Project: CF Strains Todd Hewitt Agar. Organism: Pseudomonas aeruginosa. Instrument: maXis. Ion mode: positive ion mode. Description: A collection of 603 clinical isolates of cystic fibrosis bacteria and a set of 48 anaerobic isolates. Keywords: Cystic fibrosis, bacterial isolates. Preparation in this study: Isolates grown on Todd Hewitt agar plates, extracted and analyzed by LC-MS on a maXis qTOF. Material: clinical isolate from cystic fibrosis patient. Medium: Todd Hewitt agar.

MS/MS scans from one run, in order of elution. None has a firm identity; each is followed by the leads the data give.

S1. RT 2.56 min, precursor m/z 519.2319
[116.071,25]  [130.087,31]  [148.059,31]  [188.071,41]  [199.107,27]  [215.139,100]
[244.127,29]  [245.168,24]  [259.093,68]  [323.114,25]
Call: By mass alone: 130.087 C6H12NO2+, 116.071 C5H10NO2+.

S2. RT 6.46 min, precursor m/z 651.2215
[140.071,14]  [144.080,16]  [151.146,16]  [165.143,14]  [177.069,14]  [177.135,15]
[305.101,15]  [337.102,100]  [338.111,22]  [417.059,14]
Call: Tentatively Diethylene glycol dibenzoate, O=C(OCCOCCOC(=O)c1ccccc1)c1ccccc1 (C18H18O5, [2M+Na]+). This ion alone may not settle the call. Estimated probability 0.51.
Peak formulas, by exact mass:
177.069 C14H9+
305.101 C16H17O6+

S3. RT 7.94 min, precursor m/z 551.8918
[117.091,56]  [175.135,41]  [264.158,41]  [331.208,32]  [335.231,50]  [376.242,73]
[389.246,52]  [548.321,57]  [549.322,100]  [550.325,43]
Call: By mass alone: 117.091 C6H13O2+.

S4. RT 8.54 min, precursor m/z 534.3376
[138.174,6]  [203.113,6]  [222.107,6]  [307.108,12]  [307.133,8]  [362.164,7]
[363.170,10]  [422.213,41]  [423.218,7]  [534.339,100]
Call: No confident match or formula.

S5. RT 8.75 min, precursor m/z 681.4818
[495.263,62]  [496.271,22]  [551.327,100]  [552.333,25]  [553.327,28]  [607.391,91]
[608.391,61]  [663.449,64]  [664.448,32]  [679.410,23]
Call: Ion formula probably C42H67NO4P+. What was isolated is the M+1 isotope of that ion. Estimated probability 0.79.

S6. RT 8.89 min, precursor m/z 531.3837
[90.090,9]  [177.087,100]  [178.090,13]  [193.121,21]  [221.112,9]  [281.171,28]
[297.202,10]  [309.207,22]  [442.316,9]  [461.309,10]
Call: By mass alone: 90.090 C4H12NO+.

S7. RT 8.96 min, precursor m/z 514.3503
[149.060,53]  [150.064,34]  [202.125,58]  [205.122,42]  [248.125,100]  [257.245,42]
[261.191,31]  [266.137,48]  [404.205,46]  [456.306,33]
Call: Unassigned.

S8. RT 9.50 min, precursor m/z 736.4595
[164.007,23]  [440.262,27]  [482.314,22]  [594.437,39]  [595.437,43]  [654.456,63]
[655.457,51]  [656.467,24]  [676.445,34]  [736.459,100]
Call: Losses from the precursor: C2H8NO4P to 595.437.

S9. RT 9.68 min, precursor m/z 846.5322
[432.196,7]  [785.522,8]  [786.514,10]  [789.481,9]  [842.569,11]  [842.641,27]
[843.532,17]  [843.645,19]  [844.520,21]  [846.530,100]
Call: Losses from the precursor: C2H4O2 to 786.514.

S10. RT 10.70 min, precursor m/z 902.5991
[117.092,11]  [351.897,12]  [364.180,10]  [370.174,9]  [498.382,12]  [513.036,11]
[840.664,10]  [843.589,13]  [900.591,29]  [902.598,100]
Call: No annotation.

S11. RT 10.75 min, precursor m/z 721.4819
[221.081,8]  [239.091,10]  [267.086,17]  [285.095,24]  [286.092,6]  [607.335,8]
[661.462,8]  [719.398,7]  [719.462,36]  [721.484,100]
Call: Losses from the precursor: C2H4O2 to 661.462. Formula candidates: C41H70O8P+ (80% of fragment height).

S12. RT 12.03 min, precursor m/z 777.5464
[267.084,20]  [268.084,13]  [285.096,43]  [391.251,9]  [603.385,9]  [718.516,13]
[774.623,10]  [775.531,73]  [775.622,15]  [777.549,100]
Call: Unknown.

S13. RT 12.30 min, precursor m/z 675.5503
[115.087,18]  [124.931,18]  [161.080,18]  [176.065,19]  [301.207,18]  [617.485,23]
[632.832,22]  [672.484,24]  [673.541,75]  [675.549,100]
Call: By mass alone: 115.087 C5H11N2O+.

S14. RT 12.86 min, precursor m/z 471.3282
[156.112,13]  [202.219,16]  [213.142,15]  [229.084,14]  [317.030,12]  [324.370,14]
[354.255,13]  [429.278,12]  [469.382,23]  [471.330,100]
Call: Losses from the precursor: C3H6 to 429.278.

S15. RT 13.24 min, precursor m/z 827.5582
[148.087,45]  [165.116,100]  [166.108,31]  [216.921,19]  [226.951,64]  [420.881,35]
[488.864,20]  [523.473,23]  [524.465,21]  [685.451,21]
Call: Not annotated.
